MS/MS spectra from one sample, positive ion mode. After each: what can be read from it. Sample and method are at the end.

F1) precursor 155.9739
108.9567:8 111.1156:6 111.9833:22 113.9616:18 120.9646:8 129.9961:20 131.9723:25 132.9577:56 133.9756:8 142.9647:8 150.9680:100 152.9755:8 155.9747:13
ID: Likely inorganic or metal-containing ion. Elutes at 6.6 min.

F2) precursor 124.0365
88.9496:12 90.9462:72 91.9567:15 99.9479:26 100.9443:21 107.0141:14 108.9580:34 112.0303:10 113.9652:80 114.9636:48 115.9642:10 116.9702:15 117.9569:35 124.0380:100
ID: Likely inorganic or metal-containing ion. A better scan would help confirm this. Elutes at 6.4 min.

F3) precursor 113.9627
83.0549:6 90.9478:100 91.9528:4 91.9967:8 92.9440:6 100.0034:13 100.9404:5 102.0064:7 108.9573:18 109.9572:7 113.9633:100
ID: Likely inorganic or metal-containing ion. Elutes at 6.6 min.

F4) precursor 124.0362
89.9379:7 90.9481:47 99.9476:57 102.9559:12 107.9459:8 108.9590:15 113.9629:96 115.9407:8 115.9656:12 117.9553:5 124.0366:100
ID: Likely inorganic or metal-containing ion. Elutes at 6.2 min.

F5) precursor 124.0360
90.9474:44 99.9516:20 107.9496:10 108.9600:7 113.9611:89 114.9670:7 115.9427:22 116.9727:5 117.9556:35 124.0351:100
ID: Likely inorganic or metal-containing ion. Elutes at 6.3 min.

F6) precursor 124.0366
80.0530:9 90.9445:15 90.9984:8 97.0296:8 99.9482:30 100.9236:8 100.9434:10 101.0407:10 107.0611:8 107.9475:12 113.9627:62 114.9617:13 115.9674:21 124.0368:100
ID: Likely inorganic or metal-containing ion. A better scan would help confirm this. Elutes at 6.4 min.

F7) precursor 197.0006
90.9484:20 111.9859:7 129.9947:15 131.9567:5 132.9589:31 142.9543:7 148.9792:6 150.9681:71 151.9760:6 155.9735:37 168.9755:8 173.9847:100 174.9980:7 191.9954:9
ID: Likely inorganic or metal-containing ion. Elutes at 6.4 min.

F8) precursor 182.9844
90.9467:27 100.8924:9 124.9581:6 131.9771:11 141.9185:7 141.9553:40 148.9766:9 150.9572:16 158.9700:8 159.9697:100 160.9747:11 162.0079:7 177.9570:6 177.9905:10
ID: Likely inorganic or metal-containing ion. Elutes at 6.2 min.

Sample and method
Instrument: maXis
Run type: blank
Method: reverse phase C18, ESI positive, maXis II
Dataset: twin study
Keywords: fecal, NAFLD, twins
MassIVE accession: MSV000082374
